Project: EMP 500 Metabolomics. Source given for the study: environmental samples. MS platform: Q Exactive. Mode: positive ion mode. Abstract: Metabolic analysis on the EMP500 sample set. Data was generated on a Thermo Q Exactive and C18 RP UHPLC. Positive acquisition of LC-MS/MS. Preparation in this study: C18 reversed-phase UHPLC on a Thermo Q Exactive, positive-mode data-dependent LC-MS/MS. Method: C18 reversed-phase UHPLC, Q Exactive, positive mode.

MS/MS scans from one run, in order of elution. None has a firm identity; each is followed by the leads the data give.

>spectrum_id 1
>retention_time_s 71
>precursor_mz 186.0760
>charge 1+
186.0761,37(precursor) 181.9505,8 168.0653,3 167.1068,9
163.9401,12 151.0754,9 149.0963,5 146.9611,5
128.9506,8 127.0387,8(C6H7O3+ loss of C2H5NO) 126.0550,32(C6H8NO2+ loss of C2H4O2) 125.0958,7
125.0601,4(C7H9O2+ loss of CH3NO2) 123.9454,9 123.0804,12 121.1012,4
119.9752,4 114.0550,60(C5H8NO2+ loss of C3H4O2) 109.0648,14(C7H9O+ loss of CH3NO3) 107.0856,9
105.9347,7 105.0699,3 102.9701,4 99.0442,6(C5H7O2+ loss of C3H5NO2)
97.0646,4(C6H9O+ loss of C2H3NO3) 95.0855,8(C7H11+ loss of CHNO4) 90.9477,7 85.0649,15(C5H9O+)
85.0285,100(C4H5O2+) 84.9598,11 84.0446,5(C4H6NO+) 81.0700,8(C6H9+)
79.0544,4(C6H7+) 57.0340,6(C3H5O+) 55.9349,11 55.0547,4
Annotation: Tentative composition C8H12NO4+. Estimated probability 0.81.

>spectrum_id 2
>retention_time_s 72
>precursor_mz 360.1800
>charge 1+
343.1862,4 325.1750,6 307.1649,16 227.1759,11
218.1389,16(C10H20NO4+) 200.1277,23(C10H18NO3+) 199.1805,22 199.0594,3
198.0514,3 184.1441,3 182.1178,5(C10H16NO2+) 181.0495,100(C9H9O4+)
164.1075,3 163.0756,7(C10H11O2+) 155.0697,3 127.0390,4(C6H7O3+)
126.0549,18(C6H8NO2+) 116.0703,4 108.0446,5(C6H6NO+) 105.0335,3
102.0911,3 99.0673,3 99.0452,3 86.0965,72(C5H12N+)
85.0284,3 81.0338,5(C5H5O+) 72.0811,5(C4H10N+)
Annotation: Tentative composition C20H26NO5+. Estimated probability 0.61.

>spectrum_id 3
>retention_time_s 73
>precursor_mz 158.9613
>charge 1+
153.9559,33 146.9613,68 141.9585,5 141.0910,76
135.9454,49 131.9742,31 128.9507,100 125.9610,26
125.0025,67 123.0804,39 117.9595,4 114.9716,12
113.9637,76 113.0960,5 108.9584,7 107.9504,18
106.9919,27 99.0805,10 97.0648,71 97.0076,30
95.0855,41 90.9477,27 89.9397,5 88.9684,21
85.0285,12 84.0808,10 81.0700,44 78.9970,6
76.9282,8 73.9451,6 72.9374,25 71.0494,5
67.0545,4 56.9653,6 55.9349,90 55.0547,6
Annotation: Reads as inorganic or metal-containing ion. Estimated probability 0.80.

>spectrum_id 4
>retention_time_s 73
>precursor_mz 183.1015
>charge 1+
183.1012,30(precursor) 165.0910,42(C10H13O2+ loss of H2O) 165.0547,8 159.9692,21
155.1066,16(C9H15O2+ loss of CO) 147.0804,14(C10H11O+ loss of 2 H2O) 141.9586,19 141.0913,6(C8H13O2+ loss of C2H2O)
138.0912,4 137.0961,31(C9H13O+ loss of CH2O2) 137.0598,11(C8H9O2+ loss of C2H6O) 133.0284,30
131.9743,41 127.0753,9(C7H11O2+ loss of C3H4O) 125.0597,57(C7H9O2+ loss of C3H6O) 123.0804,46(C8H11O+ loss of C2H4O2)
123.0441,9(C7H7O2+ loss of C3H8O) 119.0856,11(C9H11+ loss of CH2O2 + H2O) 113.9637,100 109.1012,11(C8H13+ loss of C2H2O3)
109.0648,4(C7H9O+ loss of C3H6O2) 105.0698,3 99.0440,41(C5H7O2+ loss of C5H8O) 97.0648,19(C6H9O+ loss of C4H6O2)
95.0856,20(C7H11+ loss of C3H4O3) 95.0491,11(C6H7O+ loss of C4H8O2) 93.0699,16(C7H9+ loss of C3H6O3) 90.9476,5
85.0648,3 83.0492,4 81.0700,9(C6H9+) 72.9374,10
71.0494,9(C4H7O+) 69.0338,3 67.0546,5(C5H7+) 56.9426,3
Annotation: Ion C10H15O3+, likely [M+H]+ of C10H14O3; structure open. Estimated probability 0.84.

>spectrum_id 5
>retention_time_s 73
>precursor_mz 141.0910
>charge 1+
141.0910,19(precursor) 131.9742,41 130.0463,5 123.0804,30(C8H11O+ loss of H2O)
123.0441,6 119.0176,5 117.9660,4 116.9859,3
116.9655,11 113.9637,97 113.0959,6(C7H13O+ loss of CO) 113.0233,3
110.0126,4 108.9582,4 100.0242,3 99.0804,7(C6H11O+ loss of C2H2O)
98.9754,5 98.0681,4 97.0648,100(C6H9O+ loss of C2H4O) 95.0855,59(C7H11+ loss of CH2O2)
95.0491,12(C6H7O+ loss of C2H6O) 93.0701,3 90.9477,22 85.0285,30(C4H5O2+ loss of C4H8)
81.0700,65(C6H9+ loss of C2H4O2) 81.0337,3 79.0543,6(C6H7+ loss of C2H6O2) 72.9373,34
71.0494,6(C4H7O+ loss of C4H6O) 69.0702,3 67.0546,11(C5H7+ loss of C3H6O2) 57.0339,8(C3H5O+ loss of C5H8O)
56.9653,12 56.9427,15 55.0548,4(C4H7+ loss of C4H6O2) 55.0183,10(C3H3O+ loss of C5H10O)
Annotation: Ion C8H13O2+, likely [M+H]+ of C8H12O2; structure open. Estimated probability 0.74.

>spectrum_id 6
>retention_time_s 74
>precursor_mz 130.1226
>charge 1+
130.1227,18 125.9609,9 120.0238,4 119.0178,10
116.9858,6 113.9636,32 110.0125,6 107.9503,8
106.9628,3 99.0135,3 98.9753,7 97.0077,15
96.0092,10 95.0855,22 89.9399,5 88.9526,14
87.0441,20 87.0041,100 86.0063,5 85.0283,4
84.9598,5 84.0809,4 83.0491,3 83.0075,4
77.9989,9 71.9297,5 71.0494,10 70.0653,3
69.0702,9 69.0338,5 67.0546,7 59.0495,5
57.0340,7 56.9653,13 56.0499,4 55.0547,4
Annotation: Composition C7H16NO+; not identified further. Some main peaks are unassigned, so the spectrum may be mixed.

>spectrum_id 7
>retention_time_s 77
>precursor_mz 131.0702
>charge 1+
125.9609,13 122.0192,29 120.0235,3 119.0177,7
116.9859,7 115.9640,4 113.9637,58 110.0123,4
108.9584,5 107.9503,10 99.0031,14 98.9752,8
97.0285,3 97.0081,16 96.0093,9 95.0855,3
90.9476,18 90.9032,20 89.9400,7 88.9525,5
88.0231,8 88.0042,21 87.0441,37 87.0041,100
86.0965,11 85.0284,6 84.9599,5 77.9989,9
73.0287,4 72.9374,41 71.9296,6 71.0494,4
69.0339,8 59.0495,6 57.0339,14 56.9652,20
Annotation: Small ions: 87.0441 C4H7O2+, 85.0284 C4H5O2+, 69.0339 C4H5O+, 59.0495 C3H7O+, 57.0339 C3H5O+.

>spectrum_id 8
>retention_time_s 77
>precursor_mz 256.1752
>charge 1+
250.9382,2 240.1540,3 239.1487,64(C10H23O6+ loss of NH3) 239.1261,4
238.1429,3 238.0709,3 232.9282,11 220.0611,7
204.9338,4 195.1226,3 194.9491,2 193.1239,2
179.1069,2 177.1121,8(C8H17O4+ loss of C2H9NO2) 176.9380,3 158.9279,2
151.0963,6(C6H15O4+) 141.0914,2 138.0914,4 133.0859,76(C6H13O3+)
124.0759,2 123.0803,3 121.0656,2 111.0801,2
111.0444,2 109.0652,2 107.0704,3 99.0443,8(C5H7O2+)
97.0647,2 95.0855,2 89.0597,100(C4H9O2+) 88.0474,2
87.0443,10(C4H7O2+) 84.9600,7 80.0495,3 70.0656,3
Annotation: [M+NH4]+ of C10H22O6, probably pentaethylene glycol, OCCOCCOCCOCCOCCO. Class: Organooxygen compounds. Estimated probability 0.88.
Ranked candidates for C10H22O6 [M+NH4]+: pentaethylene glycol, OCCOCCOCCOCCOCCO 88% | something else 12%

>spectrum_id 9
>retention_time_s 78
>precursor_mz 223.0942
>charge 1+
223.0943,89(precursor) 205.0834,2 200.9727,7 199.9961,1
195.1228,9 177.9566,5 177.1125,1 177.0903,6
174.9932,1 166.1223,3 163.0756,1 163.0394,2
159.0802,1 156.9829,2 155.9745,8 151.0966,3
145.0648,1 137.9638,1 137.0592,1 133.0858,20(C6H13O3+ loss of C4H3NaO)
117.0701,1 113.9636,1 109.0644,1 107.0854,1
107.0702,3 99.0442,1 95.0491,1 89.0597,58(C4H9O2+)
87.0439,2 73.0651,2 73.0286,100(C3H5O2+)
Annotation: Tentative composition C10H16NaO4+. This ion alone may not settle the call. Estimated probability 0.55.

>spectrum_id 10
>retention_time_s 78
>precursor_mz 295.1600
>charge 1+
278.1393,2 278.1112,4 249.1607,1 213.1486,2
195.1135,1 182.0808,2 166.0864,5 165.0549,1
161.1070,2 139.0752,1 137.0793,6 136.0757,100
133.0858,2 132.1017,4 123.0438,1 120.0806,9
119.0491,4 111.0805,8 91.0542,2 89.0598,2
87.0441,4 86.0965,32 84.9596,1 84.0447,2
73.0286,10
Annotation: Small ions: 120.0806 C8H10N+, 86.0965 C5H12N+, 73.0286 C3H5O2+. Possible markers: 86.0965 (leucine or isoleucine immonium).

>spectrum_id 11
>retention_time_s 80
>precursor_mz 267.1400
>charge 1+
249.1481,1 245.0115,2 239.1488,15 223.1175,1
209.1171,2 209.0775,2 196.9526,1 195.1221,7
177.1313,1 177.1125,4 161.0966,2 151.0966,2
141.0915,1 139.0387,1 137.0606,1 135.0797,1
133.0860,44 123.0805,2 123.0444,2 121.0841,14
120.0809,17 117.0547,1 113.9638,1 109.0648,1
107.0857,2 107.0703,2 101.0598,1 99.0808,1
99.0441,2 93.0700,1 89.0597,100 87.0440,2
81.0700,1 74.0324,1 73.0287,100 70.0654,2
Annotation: Small ions: 89.0597 C4H9O2+, 73.0287 C3H5O2+. Possible markers: 89.0597 (polyethylene glycol unit).

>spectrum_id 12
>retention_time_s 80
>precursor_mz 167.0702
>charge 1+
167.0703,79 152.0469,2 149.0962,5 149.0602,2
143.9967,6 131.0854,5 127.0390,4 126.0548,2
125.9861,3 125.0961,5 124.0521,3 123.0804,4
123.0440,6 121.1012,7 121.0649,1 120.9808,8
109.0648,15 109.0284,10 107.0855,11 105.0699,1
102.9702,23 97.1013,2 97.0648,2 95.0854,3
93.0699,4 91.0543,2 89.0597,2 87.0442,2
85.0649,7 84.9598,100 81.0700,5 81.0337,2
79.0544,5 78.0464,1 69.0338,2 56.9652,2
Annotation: Ion C9H11O3+, likely [M+H]+ of C9H10O3; structure open. Some main peaks are unassigned, so the spectrum may be mixed.

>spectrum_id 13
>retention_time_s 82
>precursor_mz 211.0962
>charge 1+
211.0946,10(precursor) 201.0070,14 195.1220,6 194.0812,10
193.1343,49 193.0853,20(C11H13O3+ loss of H2O) 182.9965,17 175.1106,4
175.0968,27 175.0751,4(C11H11O2+ loss of 2 H2O) 167.0703,100(C9H11O3+ loss of C2H4O) 165.0905,6(C10H13O2+ loss of CH2O2)
165.0547,14(C9H9O3+ loss of C2H6O) 153.0915,8(C9H13O2+ loss of C2H2O2) 151.0755,9(C9H11O2+ loss of C2H4O2) 149.0597,98(C9H9O2+ loss of C2H6O2)
147.0803,10(C10H11O+ loss of CH2O2 + H2O) 133.1010,7(C10H13+ loss of CH2O4) 125.0598,7(C7H9O2+ loss of C4H6O2) 123.0805,8(C8H11O+ loss of C3H4O3)
123.0443,10(C7H7O2+ loss of C4H8O2) 120.0809,9 119.0854,6(C9H11+ loss of C2H4O4) 109.0647,10(C7H9O+)
105.0699,11(C8H9+) 105.0336,53(C7H5O+) 102.9703,11 99.0440,11(C5H7O2+)
96.0443,20 95.0855,13(C7H11+) 95.0491,11(C6H7O+) 93.0697,7(C7H9+)
89.0599,13(C4H9O2+) 87.0440,49(C4H7O2+) 84.9598,42 81.0702,7(C6H9+)
Annotation: Ion C11H15O4+, likely [M+H]+ of C11H14O4; structure open. A better scan would help confirm this. Estimated probability 0.87.
Ranked candidates for C11H14O4 [M+H]+: 2-(2-Hydroxyethoxy)ethyl benzoate, O=C(OCCOCCO)c1ccccc1 16% | something else 84%

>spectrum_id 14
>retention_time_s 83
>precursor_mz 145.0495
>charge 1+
145.0496,23(precursor) 127.0390,29(C6H7O3+ loss of H2O) 126.1277,7 122.0192,27
121.9660,2 120.9808,3 115.0390,2 112.1120,2
109.1012,5 109.0285,3 102.9702,7 101.0233,2
100.1118,1 100.0473,3 99.0440,100(C5H7O2+ loss of CH2O2) 97.0284,14(C5H5O2+ loss of CH4O2)
97.0077,2 95.0855,3 85.0285,21(C4H5O2+ loss of C2H4O2) 84.9598,32
83.0129,4 81.0700,1 81.0336,11(C5H5O+ loss of CH2O2 + H2O) 73.0287,2
71.0494,31(C4H7O+ loss of C2H2O3) 71.0130,1 70.0654,4 69.0701,3
69.0338,17(C4H5O+ loss of C2H4O3) 67.0546,3 58.0656,1 57.0340,8(C3H5O+ loss of C3H4O3)
56.9652,2 55.0547,2 55.0183,6(C3H3O+ loss of C3H6O3) 53.0391,1
Annotation: Tentative composition C6H9O4+. Estimated probability 0.88.

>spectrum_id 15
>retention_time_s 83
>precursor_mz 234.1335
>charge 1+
234.1315,11(precursor) 216.1230,13(C10H18NO4+ loss of H2O) 210.9508,3 207.0539,5
202.1073,9(C9H16NO4+ loss of CH4O) 199.0959,5(C10H15O4+ loss of H2O + NH3) 198.1132,4(C10H16NO3+ loss of 2 H2O) 189.0430,6
184.0970,8(C9H14NO3+ loss of CH6O2) 181.0858,3 174.1122,2 160.0969,2
158.1177,3 153.0908,3 142.0865,3 130.0499,5(C5H8NO3+)
124.0758,6(C7H10NO+) 116.0342,3 109.0284,10(C6H5O2+) 105.0739,2
104.0706,100(C4H10NO2+) 103.0755,4(C5H11O2+) 98.0236,2 95.0491,3
90.0550,5(C3H8NO2+) 88.0394,6(C3H6NO2+) 87.0442,5(C4H7O2+) 86.0965,4(C5H12N+)
85.0649,5(C5H9O+) 84.9598,5 81.0336,4 74.0603,3
72.0447,6(C3H6NO+) 69.0702,3 57.0704,1 56.9653,3
Annotation: Tentatively Methyl pantothenate, COC(=O)CCNC(=O)C(O)C(C)(C)CO or a related isomer (C10H19NO5, [M+H]+). Estimated probability 0.51.
Ranked candidates for C10H19NO5 [M+H]+: Methyl pantothenate, COC(=O)CCNC(=O)C(O)C(C)(C)CO 41% | something else 59%

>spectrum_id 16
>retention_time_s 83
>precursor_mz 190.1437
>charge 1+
190.1444,6(precursor) 173.0454,4 172.1334,7(C9H18NO2+ loss of H2O) 167.9774,40
166.9432,8 162.0551,10 155.1063,13(C9H15O2+ loss of H2O + NH3) 154.1227,47(C9H16NO+ loss of 2 H2O)
149.9401,12 139.9821,25 127.0753,7(C7H11O2+ loss of C2H9NO) 127.0391,36
125.0234,13 116.9660,13 111.0803,4 109.1011,3
109.0284,15 107.0856,4 105.9629,8 99.0441,24(C5H7O2+ loss of C4H13NO)
97.0285,93(C5H5O2+ loss of C4H15NO) 95.0856,15(C7H11+ loss of C2H9NO3) 90.0550,10(C3H8NO2+) 87.0441,8(C4H7O2+)
85.0286,14(C4H5O2+) 83.0856,4(C6H11+) 81.0335,14(C5H5O+) 73.0287,21(C3H5O2+)
72.0447,9(C3H6NO+) 71.0495,7(C4H7O+) 69.0337,15(C4H5O+) 60.0448,100(C2H6NO+)
57.0340,4(C3H5O+) 56.9653,7 55.0548,4 55.0183,9(C3H3O+)
Annotation: Ion C9H20NO3+, likely [M+H]+ of C9H19NO3; structure open. Estimated probability 0.82.
